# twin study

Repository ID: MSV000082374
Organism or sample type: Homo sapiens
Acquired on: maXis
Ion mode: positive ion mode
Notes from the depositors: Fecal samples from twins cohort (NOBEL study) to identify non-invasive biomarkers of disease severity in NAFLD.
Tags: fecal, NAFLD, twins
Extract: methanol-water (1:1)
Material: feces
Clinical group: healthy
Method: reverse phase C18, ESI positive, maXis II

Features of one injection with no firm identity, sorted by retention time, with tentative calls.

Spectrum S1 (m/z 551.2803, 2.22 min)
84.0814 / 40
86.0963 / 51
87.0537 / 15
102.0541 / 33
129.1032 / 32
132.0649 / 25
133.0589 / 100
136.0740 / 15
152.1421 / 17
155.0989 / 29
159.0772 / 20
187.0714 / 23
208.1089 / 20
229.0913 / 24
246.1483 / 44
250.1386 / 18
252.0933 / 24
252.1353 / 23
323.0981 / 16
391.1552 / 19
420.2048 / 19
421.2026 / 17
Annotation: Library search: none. No confident formula. Small ions: 132.0649 C5H10NO3+, 102.0541 C4H8NO2+, 86.0963 C5H12N+. Commonly read as 86.0963 (leucine or isoleucine immonium), though other structures fit.

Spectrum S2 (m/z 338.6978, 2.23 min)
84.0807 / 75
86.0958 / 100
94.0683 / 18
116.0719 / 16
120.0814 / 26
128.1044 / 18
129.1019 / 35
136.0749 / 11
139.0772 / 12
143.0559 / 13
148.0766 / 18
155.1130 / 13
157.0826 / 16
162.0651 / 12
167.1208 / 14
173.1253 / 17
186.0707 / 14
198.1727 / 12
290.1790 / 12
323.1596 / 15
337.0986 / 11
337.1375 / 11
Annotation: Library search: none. No confident formula. Small ions: 129.1019 C6H13N2O+, 86.0958 C5H12N+, 84.0807 C5H10N+. Commonly read as 86.0958 (leucine or isoleucine immonium), 84.0807 (lysine or pipecolate immonium), though other structures fit.

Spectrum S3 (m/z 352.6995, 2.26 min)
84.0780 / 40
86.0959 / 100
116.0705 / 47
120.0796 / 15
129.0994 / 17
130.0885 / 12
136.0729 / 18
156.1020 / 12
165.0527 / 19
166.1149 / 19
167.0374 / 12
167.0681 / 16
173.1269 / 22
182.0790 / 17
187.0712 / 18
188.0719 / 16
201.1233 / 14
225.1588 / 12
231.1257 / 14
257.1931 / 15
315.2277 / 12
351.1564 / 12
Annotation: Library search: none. No confident formula. Small ions: 116.0705 C5H10NO2+, 86.0959 C5H12N+. Commonly read as 86.0959 (leucine or isoleucine immonium), though other structures fit.

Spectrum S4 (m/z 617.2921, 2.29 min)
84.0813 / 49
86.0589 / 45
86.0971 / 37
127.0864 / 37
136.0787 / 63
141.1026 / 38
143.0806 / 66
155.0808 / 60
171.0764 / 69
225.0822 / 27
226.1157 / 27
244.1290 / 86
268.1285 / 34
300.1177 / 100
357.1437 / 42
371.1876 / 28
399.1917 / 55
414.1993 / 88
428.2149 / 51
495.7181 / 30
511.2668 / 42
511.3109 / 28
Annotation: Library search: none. No confident formula. Small ions: 143.0806 C6H11N2O2+, 141.1026 C7H13N2O+, 127.0864 C6H11N2O+.

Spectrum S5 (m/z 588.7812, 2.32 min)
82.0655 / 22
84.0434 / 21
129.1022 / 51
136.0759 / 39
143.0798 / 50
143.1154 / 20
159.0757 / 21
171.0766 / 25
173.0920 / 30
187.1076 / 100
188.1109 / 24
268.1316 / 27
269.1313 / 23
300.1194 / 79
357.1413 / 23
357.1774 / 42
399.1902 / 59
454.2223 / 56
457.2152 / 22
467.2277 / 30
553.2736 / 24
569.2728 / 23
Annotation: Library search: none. No confident formula. Small ions: 173.0920 C7H13N2O3+, 159.0757 C6H11N2O3+, 136.0759 C8H10NO+, 129.1022 C6H13N2O+, 82.0655 C5H8N+. Commonly read as 136.0759 (tyrosine immonium), though other structures fit.

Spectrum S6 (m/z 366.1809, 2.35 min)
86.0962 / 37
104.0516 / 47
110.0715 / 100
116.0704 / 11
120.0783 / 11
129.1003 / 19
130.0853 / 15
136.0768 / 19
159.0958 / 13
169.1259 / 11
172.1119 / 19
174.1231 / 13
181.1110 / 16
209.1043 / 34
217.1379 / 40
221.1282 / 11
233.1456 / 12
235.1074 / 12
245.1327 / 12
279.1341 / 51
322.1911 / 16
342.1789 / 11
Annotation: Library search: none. No confident formula. Precursor loses CO2 to 322.1911. Small ions: 174.1231 C7H16N3O2+, 172.1119 C12H14N+, 116.0704 C5H10NO2+, 86.0962 C5H12N+. Commonly read as 86.0962 (leucine or isoleucine immonium), though other structures fit.

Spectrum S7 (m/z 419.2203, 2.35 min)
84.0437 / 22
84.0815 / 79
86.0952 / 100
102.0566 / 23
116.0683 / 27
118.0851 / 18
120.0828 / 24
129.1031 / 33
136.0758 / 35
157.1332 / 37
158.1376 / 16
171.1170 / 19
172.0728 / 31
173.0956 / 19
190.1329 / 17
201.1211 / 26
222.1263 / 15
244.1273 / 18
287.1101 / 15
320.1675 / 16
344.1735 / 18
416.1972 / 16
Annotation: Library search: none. No confident formula. Small ions: 171.1170 C13H15+, 157.1332 C8H17N2O+, 136.0758 C8H10NO+, 84.0437 C4H6NO+. Commonly read as 136.0758 (tyrosine immonium), 84.0437 (glutamate or glutamine fragment), though other structures fit.

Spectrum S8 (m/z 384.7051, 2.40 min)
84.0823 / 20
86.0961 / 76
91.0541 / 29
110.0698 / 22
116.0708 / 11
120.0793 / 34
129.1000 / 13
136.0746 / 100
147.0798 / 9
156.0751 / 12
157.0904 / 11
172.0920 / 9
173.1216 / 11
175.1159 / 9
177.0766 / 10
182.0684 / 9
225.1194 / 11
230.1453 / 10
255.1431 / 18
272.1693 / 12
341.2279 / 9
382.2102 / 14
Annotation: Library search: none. No confident formula. Small ions: 116.0708 C5H10NO2+, 91.0541 C7H7+, 86.0961 C5H12N+. Commonly read as 91.0541 (benzyl or tropylium), 86.0961 (leucine or isoleucine immonium), though other structures fit.

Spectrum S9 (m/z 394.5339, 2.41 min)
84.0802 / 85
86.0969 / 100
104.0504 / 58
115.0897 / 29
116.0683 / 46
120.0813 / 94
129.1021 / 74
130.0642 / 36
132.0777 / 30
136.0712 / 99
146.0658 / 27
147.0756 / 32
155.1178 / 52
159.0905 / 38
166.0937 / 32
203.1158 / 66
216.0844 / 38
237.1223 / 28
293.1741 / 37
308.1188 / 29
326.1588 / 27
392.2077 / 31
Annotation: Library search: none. No confident formula. Small ions: 155.1178 C8H15N2O+, 147.0756 C5H11N2O3+, 130.0642 C9H8N+, 129.1021 C6H13N2O+, 86.0969 C5H12N+, 84.0802 C5H10N+. Commonly read as 130.0642 (indole methylene), 86.0969 (leucine or isoleucine immonium), 84.0802 (lysine or pipecolate immonium), though other structures fit.

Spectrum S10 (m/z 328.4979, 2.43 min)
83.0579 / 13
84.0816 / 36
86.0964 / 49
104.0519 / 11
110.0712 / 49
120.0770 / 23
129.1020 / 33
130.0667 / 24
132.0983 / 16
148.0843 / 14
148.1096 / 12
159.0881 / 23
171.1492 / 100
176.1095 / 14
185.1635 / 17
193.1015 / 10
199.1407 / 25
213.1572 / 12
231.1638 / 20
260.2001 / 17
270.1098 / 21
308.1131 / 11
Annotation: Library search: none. No confident formula. Small ions: 110.0712 C5H8N3+, 86.0964 C5H12N+. Commonly read as 110.0712 (histidine immonium), 86.0964 (leucine or isoleucine immonium), though other structures fit.

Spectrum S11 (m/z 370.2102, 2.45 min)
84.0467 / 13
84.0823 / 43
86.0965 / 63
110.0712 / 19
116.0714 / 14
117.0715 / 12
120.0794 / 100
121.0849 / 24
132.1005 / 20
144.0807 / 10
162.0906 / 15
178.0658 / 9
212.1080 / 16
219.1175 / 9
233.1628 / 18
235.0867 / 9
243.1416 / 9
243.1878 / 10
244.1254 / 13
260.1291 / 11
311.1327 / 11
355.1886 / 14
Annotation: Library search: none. No confident formula. Small ions: 144.0807 C10H10N+, 110.0712 C5H8N3+, 86.0965 C5H12N+. Commonly read as 110.0712 (histidine immonium), 86.0965 (leucine or isoleucine immonium), though other structures fit.

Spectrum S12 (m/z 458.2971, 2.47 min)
84.0434 / 11 (C4H6NO+)
84.0799 / 13 (C5H10N+)
86.0959 / 100 (C5H12N+)
116.0714 / 12
120.0818 / 8
129.1022 / 12 (C6H13N2O+)
131.1186 / 16
136.0751 / 11 (C8H10NO+)
166.0848 / 10 (C7H10N4O+•)
173.0922 / 10 (C7H13N2O3+)
183.1111 / 17 (C7H13N5O+•)
185.1663 / 15
214.1634 / 8
215.1354 / 9
217.1518 / 8
226.1181 / 7 (C10H16N3O3+)
229.1165 / 12 (C8H15N5O3+•)
229.1530 / 9
242.1497 / 51 (C11H20N3O3+)
243.1293 / 8 (C6H19N4O6+)
341.2169 / 9 (C16H29N4O4+)
458.2971 / 10 (C21H40N5O6+ (precursor))
Annotation: Tentative composition C21H40N5O6+.

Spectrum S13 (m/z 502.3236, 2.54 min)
86.0952 / 71
120.0816 / 19
132.0991 / 17
171.1121 / 43 (C8H15N2O2+)
173.1287 / 46 (C8H17N2O2+)
183.1113 / 23 (C7H13N5O+•)
201.1236 / 33 (C9H17N2O3+)
226.1515 / 26 (C6H20N5O4+)
231.1729 / 52 (C16H23O+)
252.1082 / 24
254.1489 / 53 (C12H20N3O3+)
255.1523 / 20
272.1610 / 100
325.2223 / 41
332.2214 / 18 (C20H30NO3+)
343.2339 / 56 (C16H31N4O4+)
353.2175 / 89 (C17H29N4O4+)
354.2163 / 21 (C21H28N3O2+)
371.2285 / 75 (C17H31N4O5+)
372.2287 / 17 (C21H30N3O3+)
484.3063 / 37
502.3213 / 34 (C23H44N5O7+ (precursor))
Annotation: Tentative composition C23H44N5O7+.

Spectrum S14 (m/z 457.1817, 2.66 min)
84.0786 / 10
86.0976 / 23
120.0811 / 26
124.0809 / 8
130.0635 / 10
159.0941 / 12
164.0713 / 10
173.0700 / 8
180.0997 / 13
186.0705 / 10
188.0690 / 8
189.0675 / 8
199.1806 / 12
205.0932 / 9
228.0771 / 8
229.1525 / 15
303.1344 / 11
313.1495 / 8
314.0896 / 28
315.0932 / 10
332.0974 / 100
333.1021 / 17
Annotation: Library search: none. No confident formula. Small ions: 120.0811 C8H10N+. Commonly read as 120.0811 (phenylalanine immonium), though other structures fit.

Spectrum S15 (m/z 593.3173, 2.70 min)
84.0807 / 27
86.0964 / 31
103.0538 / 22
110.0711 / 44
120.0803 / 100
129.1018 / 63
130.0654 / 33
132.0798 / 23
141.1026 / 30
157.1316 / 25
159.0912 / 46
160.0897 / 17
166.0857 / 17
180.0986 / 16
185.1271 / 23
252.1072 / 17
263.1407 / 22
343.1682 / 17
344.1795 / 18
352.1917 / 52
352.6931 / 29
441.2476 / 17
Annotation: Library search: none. No confident formula. Small ions: 159.0912 C10H11N2+, 141.1026 C7H13N2O+, 132.0798 C9H10N+, 130.0654 C9H8N+, 129.1018 C6H13N2O+, 120.0803 C8H10N+, 110.0711 C5H8N3+, 103.0538 C8H7+, 86.0964 C5H12N+, 84.0807 C5H10N+. Commonly read as 159.0912 (tryptophan immonium), 130.0654 (indole methylene), 120.0803 (phenylalanine immonium), though other structures fit.

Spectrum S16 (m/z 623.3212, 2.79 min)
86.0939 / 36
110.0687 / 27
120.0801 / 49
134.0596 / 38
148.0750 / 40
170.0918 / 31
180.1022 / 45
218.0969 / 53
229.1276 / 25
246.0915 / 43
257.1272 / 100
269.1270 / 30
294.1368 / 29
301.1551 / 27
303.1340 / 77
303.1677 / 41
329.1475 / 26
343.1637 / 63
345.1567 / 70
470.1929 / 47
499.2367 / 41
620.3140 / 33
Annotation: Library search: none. No confident formula. Small ions: 170.0918 C7H12N3O2+, 120.0801 C8H10N+. Commonly read as 120.0801 (phenylalanine immonium), though other structures fit.

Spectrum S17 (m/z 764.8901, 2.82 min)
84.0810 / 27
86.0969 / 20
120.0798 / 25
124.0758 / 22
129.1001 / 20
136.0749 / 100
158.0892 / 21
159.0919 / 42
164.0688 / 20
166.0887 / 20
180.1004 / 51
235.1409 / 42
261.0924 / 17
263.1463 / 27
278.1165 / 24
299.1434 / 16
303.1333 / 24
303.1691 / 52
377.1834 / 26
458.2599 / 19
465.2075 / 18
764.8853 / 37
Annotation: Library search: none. No confident formula. Small ions: 159.0919 C10H11N2+, 124.0758 C7H10NO+, 120.0798 C8H10N+, 86.0969 C5H12N+, 84.0810 C5H10N+. Commonly read as 159.0919 (tryptophan immonium), 120.0798 (phenylalanine immonium), 86.0969 (leucine or isoleucine immonium), though other structures fit.

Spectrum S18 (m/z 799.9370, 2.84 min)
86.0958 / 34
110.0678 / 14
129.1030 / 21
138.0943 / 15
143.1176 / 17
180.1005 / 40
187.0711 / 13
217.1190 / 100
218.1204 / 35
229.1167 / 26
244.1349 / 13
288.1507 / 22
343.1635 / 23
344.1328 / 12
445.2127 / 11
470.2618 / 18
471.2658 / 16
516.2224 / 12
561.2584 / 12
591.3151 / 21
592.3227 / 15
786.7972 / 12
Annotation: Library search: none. No confident formula. Small ions: 143.1176 C7H15N2O+, 86.0958 C5H12N+. Commonly read as 86.0958 (leucine or isoleucine immonium), though other structures fit.

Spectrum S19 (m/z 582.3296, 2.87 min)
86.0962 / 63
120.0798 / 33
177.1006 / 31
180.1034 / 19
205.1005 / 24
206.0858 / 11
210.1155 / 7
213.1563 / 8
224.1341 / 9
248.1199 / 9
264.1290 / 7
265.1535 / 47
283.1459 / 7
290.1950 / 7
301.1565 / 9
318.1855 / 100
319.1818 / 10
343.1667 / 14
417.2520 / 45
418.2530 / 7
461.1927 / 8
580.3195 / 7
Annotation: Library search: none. No confident formula. Small ions: 120.0798 C8H10N+, 86.0962 C5H12N+. Commonly read as 120.0798 (phenylalanine immonium), 86.0962 (leucine or isoleucine immonium), though other structures fit.

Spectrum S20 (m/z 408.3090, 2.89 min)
100.0751 / 7 (C5H10NO+)
107.0841 / 8
119.0839 / 7
133.1008 / 9 (C10H13+)
143.0844 / 10 (C11H11+)
145.1007 / 9 (C11H13+)
157.1020 / 6
159.1154 / 10
171.1162 / 6 (C13H15+)
187.1453 / 6
199.1490 / 7
201.1614 / 7
213.1659 / 12
227.1425 / 12
227.1830 / 8
319.2403 / 19 (C24H31+)
337.2511 / 42 (C24H33O+)
338.2568 / 9
343.1589 / 6
354.2782 / 100 (C24H36NO+)
355.2770 / 22
372.2883 / 23 (C24H38NO2+)
Annotation: C24H42NO4+; most likely C24H41NO4 as [M+H]+. No structure assigned. Class: Steroids and steroid derivatives.
Chance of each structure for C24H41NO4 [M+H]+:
CC(CCC(N)=O)C1CCC2C3C(O)CC4CC(O)CCC4(C)C3CC(O)C12C (0.45)
CC(CCC(=O)O)C1CCC2C3C(O)CC4CC(N)CCC4(C)C3CC(O)C12C (0.05)
other (0.50)

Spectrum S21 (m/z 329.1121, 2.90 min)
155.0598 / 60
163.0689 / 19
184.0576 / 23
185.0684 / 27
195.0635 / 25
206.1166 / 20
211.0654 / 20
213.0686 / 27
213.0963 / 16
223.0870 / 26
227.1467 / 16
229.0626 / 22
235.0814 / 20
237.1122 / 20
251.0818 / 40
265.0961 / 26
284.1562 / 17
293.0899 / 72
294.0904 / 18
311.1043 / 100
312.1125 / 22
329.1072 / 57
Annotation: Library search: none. No confident formula. Precursor loses 2 H2O to 293.0899, CH2O2 + H2O to 265.0961.

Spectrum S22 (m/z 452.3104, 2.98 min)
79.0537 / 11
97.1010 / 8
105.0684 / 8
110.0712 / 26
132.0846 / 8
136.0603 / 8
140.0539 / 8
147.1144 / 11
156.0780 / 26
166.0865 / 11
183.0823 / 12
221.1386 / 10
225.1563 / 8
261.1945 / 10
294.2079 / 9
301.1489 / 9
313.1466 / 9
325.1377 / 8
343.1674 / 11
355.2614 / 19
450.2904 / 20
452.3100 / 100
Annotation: Ion formula C24H42N3O5+; adduct and structure open. This scan alone may not settle the call.
